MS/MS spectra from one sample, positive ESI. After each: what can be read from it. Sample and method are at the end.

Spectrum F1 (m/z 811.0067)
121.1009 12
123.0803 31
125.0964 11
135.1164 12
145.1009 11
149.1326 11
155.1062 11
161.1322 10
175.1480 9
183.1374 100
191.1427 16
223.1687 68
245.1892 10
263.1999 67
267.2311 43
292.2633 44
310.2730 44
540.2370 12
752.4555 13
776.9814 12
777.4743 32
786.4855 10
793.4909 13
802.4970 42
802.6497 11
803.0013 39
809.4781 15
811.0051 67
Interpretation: Small ions: 149.1326 C11H17+, 125.0964 C8H13O+. Observed at 813 s.

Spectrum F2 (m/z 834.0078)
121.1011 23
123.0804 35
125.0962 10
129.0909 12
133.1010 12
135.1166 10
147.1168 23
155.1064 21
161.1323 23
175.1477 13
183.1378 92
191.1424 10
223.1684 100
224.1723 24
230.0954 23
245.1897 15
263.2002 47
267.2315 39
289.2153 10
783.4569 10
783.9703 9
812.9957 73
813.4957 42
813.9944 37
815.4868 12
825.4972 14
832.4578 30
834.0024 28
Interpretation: Small ions: 147.1168 C11H15+, 121.1011 C9H13+. Observed at 808 s.

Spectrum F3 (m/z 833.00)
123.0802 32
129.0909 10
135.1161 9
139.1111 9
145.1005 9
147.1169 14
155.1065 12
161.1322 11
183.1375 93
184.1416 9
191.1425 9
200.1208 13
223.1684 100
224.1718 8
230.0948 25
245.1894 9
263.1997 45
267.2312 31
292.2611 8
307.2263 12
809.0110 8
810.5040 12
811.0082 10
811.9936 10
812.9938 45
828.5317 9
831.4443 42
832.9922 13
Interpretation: Small ions: 147.1169 C11H15+. Observed at 809 s.

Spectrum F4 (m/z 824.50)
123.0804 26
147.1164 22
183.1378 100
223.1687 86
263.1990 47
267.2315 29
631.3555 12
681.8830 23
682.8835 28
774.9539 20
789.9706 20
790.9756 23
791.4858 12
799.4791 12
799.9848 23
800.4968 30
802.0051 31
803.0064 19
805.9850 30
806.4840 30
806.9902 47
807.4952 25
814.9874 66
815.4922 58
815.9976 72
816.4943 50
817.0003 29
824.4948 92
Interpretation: No annotation. Observed at 807 s.

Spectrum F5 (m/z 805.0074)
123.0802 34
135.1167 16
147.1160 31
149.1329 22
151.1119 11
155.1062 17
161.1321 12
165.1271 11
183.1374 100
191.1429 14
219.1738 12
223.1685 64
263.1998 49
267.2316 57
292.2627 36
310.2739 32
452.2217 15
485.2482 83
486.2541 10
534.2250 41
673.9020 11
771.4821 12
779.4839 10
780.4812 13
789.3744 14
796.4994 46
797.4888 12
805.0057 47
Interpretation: Small ions: 149.1329 C11H17+, 135.1167 C10H15+. Observed at 809 s.

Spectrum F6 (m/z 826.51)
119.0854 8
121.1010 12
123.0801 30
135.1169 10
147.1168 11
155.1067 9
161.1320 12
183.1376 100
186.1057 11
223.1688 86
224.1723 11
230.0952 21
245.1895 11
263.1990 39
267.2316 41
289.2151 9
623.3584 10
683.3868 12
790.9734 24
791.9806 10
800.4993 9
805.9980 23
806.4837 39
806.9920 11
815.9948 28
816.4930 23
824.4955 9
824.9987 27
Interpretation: Small ions: 147.1168 C11H15+, 135.1169 C10H15+, 121.1010 C9H13+, 119.0854 C9H11+. Observed at 807 s.

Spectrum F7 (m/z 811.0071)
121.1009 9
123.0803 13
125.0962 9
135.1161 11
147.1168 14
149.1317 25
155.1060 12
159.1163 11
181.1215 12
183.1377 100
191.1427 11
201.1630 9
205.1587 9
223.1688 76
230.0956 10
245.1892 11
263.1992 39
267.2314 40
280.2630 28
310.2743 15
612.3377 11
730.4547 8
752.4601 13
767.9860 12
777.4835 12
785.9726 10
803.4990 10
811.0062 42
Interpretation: Small ions: 147.1168 C11H15+. Observed at 815 s.

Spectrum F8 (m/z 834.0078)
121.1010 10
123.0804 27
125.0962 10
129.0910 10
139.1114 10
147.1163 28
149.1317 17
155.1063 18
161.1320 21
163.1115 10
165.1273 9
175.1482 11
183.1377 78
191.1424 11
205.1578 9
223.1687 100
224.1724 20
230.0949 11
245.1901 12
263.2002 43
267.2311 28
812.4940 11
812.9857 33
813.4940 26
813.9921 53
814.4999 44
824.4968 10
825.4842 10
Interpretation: Small ions: 121.1010 C9H13+. Observed at 806 s.

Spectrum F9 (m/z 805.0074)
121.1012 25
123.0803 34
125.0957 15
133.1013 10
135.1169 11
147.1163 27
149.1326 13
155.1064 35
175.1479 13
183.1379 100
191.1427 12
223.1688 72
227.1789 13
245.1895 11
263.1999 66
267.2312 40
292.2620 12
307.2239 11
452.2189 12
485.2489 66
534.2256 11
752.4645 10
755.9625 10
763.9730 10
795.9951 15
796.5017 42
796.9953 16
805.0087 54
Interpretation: Small ions: 149.1326 C11H17+, 135.1169 C10H15+, 133.1013 C10H13+, 121.1012 C9H13+. Observed at 808 s.

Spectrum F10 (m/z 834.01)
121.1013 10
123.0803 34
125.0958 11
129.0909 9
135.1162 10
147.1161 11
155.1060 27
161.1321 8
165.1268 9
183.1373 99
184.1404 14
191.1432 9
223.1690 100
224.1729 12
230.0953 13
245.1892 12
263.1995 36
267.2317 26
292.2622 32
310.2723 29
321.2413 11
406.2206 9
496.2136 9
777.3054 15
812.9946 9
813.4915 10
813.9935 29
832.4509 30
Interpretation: Small ions: 121.1013 C9H13+. Observed at 812 s.

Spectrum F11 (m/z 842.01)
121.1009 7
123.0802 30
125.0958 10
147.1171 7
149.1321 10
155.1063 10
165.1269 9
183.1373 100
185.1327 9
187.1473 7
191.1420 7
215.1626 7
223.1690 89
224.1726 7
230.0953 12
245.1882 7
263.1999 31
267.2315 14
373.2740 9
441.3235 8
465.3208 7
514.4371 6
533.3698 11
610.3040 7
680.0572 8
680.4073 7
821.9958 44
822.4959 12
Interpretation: Small ions: 147.1171 C11H15+. Observed at 807 s.

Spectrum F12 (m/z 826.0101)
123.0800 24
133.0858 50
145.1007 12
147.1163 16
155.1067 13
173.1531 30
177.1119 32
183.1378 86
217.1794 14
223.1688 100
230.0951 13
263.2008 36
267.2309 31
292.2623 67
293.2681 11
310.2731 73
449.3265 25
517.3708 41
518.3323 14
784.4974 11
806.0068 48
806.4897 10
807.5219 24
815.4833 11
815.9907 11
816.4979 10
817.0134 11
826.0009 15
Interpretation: Not annotated. Observed at 813 s.

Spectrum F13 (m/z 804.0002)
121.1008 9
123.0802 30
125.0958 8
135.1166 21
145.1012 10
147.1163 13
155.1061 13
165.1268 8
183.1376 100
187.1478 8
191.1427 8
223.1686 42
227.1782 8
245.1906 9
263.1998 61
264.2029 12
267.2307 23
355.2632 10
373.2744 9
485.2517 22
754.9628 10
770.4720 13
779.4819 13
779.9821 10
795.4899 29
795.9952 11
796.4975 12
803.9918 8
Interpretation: Small ions: 145.1012 C11H13+. Observed at 806 s.

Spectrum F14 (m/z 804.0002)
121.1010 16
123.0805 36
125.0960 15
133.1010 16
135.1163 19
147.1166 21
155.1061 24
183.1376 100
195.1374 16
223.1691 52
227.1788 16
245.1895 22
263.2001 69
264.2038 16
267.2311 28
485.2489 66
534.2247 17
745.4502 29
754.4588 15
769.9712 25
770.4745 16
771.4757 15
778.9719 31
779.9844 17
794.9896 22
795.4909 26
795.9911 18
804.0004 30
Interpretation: Small ions: 133.1010 C10H13+, 121.1010 C9H13+. Observed at 805 s.

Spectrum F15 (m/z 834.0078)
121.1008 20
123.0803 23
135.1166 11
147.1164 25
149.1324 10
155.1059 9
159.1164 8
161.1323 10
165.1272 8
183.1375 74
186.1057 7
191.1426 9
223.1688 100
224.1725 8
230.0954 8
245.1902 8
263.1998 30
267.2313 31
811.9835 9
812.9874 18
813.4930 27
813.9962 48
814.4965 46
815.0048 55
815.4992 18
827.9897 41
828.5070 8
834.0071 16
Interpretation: Small ions: 149.1324 C11H17+. Observed at 806 s.

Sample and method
Organism or sample type: Theonella swinhoei
Mass spectrometer: Q Exactive
Preparation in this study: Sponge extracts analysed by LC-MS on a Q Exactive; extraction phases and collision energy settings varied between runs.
Study: Theonella swinhoei (white chemotype)
Repository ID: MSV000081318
